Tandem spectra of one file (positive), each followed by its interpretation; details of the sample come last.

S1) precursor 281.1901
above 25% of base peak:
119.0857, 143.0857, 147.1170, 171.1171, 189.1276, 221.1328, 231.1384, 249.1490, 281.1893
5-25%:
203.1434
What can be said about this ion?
Tentative composition C20H25O+. RT 566 s.
Peak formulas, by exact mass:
119.0857 = C9H11+
143.0857 = C11H11+
147.1170 = C11H15+
171.1171 = C13H15+
189.1276 = C13H17O+ (loss of C7H8)
203.1434 = C14H19O+ (loss of C6H6)
221.1328 = C17H17+ (loss of C3H8O)
281.1893 = C20H25O+ (precursor)

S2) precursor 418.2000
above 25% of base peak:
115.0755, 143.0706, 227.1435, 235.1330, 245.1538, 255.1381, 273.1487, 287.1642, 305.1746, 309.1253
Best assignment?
Formula candidates: C19H33NO7P+ (score 0.59, explains 100%). Under C19H33NO7P+: peaks explained: 309.1253 C16H22O4P+, 305.1746 C18H25O4+, 287.1642 C18H23O3+, 273.1487 C17H21O3+, 255.1381 C17H19O2+, 245.1538 C16H21O2+, 235.1330 C14H19O3+, 227.1435 C16H19O+, 143.0706 C7H11O3+, 115.0755 C6H11O2+. RT 566 s.

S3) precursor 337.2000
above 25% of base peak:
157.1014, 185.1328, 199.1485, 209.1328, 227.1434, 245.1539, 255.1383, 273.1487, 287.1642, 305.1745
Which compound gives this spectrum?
Likely formula C19H28O5 ([M+H]+, ion C19H29O5+). RT 567 s.
Peak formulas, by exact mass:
157.1014 = C12H13+
185.1328 = C14H17+
199.1485 = C15H19+
209.1328 = C16H17+
227.1434 = C16H19O+
245.1539 = C16H21O2+ (loss of C3H8O3)
255.1383 = C17H19O2+ (loss of C2H10O3)
273.1487 = C17H21O3+ (loss of C2H8O2)
287.1642 = C18H23O3+ (loss of CH6O2)
305.1745 = C18H25O4+ (loss of CH4O)

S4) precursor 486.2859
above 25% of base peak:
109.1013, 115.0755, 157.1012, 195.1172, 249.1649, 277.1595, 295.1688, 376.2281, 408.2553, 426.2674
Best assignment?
Small ions: 157.1012 C12H13+, 115.0755 C6H11O2+, 109.1013 C8H13+. RT 567 s.

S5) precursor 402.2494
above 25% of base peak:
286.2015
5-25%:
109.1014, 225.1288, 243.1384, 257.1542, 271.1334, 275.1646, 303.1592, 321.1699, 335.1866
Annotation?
Tentative composition C20H36NO7+. RT 568 s.
Peak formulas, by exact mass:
109.1014 = C8H13+
257.1542 = C17H21O2+
271.1334 = C17H19O3+
275.1646 = C17H23O3+
286.2015 = C15H28NO4+
303.1592 = C18H23O4+ (loss of C2H13NO3)
321.1699 = C18H25O5+ (loss of C2H11NO2)
335.1866 = C19H27O5+ (loss of CH9NO2)

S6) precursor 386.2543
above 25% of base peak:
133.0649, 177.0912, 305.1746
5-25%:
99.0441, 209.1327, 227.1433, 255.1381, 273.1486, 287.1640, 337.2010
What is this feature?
Likely formula C20H32O6 ([M+NH4]+, ion C20H36NO6+). RT 569 s.
Peak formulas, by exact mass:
99.0441 = C5H7O2+
133.0649 = C9H9O+
177.0912 = C11H13O2+
209.1327 = C16H17+
255.1381 = C17H19O2+
273.1486 = C17H21O3+
287.1640 = C18H23O3+ (loss of C2H13NO3)
305.1746 = C18H25O4+ (loss of C2H11NO2)
337.2010 = C19H29O5+ (loss of CH7NO)

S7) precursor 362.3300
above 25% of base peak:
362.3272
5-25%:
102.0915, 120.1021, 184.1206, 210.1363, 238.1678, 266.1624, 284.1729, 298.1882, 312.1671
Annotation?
Small ions: 120.1021 C5H14NO2+, 102.0915 C5H12NO+. RT 569 s.

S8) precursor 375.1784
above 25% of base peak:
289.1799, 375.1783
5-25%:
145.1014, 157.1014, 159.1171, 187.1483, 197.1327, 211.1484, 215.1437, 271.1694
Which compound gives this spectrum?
Tentative composition C19H28NaO6+. RT 569 s.
Peak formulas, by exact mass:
157.1014 = C12H13+
159.1171 = C12H15+
187.1483 = C14H19+
197.1327 = C15H17+
211.1484 = C16H19+
215.1437 = C15H19O+
271.1694 = C18H23O2+
289.1799 = C18H25O3+ (loss of CH3NaO3)
375.1783 = C19H28NaO6+ (precursor)

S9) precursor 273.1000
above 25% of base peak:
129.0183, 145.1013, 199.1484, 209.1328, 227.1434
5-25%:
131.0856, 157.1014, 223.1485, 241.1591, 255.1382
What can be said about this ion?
Small ions: 157.1014 C12H13+. RT 575 s.

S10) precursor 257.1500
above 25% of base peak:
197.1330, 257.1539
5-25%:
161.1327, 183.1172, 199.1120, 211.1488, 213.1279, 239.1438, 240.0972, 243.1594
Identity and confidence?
Small ions: 161.1327 C12H17+. RT 575 s.

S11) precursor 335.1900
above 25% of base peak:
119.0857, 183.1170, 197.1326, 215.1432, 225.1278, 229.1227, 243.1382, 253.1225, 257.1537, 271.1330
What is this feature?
Probably not a sample metabolite as such: calcium adduct ion, CaC18H31O3+. RT 579 s.

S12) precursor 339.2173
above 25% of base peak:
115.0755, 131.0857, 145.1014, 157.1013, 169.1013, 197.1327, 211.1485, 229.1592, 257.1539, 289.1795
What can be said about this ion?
Likely formula C19H30O5 ([M+H]+, ion C19H31O5+). RT 580 s.
Peak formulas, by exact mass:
115.0755 = C6H11O2+
157.1013 = C12H13+
169.1013 = C13H13+
211.1485 = C16H19+
229.1592 = C16H21O+
257.1539 = C17H21O2+ (loss of C2H10O3)
289.1795 = C18H25O3+ (loss of CH6O2)

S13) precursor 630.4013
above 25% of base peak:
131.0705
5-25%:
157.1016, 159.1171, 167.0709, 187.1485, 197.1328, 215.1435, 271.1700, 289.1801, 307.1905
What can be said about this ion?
Tentative composition C36H56NO8+. RT 582 s.
Peak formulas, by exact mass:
131.0705 = C6H11O3+
157.1016 = C12H13+
159.1171 = C12H15+
167.0709 = C9H11O3+
187.1485 = C14H19+
197.1328 = C15H17+
215.1435 = C15H19O+
271.1700 = C18H23O2+
289.1801 = C18H25O3+
307.1905 = C18H27O4+

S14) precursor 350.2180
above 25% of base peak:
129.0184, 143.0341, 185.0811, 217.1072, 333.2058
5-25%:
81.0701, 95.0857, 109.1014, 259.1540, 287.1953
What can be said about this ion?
Mass differences fit C3H9NO2 to 259.1540. Small ions: 143.0341 C6H7O4+, 129.0184 C5H5O4+, 109.1014 C8H13+, 95.0857 C7H11+, 81.0701 C6H9+. RT 585 s.

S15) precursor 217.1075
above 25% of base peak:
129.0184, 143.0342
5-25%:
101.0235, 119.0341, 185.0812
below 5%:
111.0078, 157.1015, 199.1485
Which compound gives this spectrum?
Likely formula C10H16O5 ([M+H]+, ion C10H17O5+). RT 586 s.
Peak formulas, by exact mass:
101.0235 = C4H5O3+
111.0078 = C5H3O3+
119.0341 = C4H7O4+ (loss of C6H10O)
129.0184 = C5H5O4+ (loss of C5H12O)
143.0342 = C6H7O4+ (loss of C4H10O)
185.0812 = C9H13O4+ (loss of CH4O)

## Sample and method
Source given for the study: environmental samples
Acquired on: Q Exactive
Study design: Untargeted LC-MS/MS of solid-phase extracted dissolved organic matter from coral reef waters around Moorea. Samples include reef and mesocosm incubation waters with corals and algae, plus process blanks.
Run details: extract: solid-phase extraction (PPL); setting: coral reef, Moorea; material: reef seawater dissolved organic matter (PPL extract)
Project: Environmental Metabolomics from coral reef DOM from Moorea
